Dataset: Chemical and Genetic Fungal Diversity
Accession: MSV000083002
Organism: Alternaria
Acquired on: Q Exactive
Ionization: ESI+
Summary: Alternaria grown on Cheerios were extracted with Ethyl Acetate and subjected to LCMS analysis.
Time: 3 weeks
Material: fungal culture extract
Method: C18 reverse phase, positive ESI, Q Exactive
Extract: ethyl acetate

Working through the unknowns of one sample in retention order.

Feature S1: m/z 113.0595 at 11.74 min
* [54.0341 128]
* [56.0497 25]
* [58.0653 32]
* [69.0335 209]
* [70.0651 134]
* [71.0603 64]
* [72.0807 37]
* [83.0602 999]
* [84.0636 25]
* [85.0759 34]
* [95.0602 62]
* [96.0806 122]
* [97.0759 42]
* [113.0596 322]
By mass alone: 83.0602 C4H7N2+, 71.0603 C3H7N2+, 69.0335 C4H5O+, 54.0341 C3H4N+.

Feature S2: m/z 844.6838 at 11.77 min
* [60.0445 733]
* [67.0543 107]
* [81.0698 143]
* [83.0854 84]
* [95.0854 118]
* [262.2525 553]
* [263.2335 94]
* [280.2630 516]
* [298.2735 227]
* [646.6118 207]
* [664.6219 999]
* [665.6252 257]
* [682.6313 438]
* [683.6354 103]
Tentatively the lipid HexCer 42:1;O4 (C48H93NO10, [M+H]+).
Peak formulas, by exact mass: 60.0445 C2H6NO+ | 67.0543 C5H7+ | 81.0698 C6H9+ | 83.0854 C6H11+ | 95.0854 C7H11+ | 262.2525 C18H32N+ | 280.2630 C18H34NO+ | 298.2735 C18H36NO2+ | 646.6118 C42H80NO3+ (loss of C6H14O7) | 664.6219 C42H82NO4+ (loss of C6H12O6) | 682.6313 C42H84NO5+ (loss of C6H10O5)

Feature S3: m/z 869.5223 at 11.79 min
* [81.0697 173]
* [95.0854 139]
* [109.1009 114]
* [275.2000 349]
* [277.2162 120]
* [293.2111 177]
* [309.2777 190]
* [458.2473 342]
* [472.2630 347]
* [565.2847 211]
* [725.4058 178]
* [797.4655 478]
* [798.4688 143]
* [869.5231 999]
By mass alone: 109.1009 C8H13+, 95.0854 C7H11+, 81.0697 C6H9+.
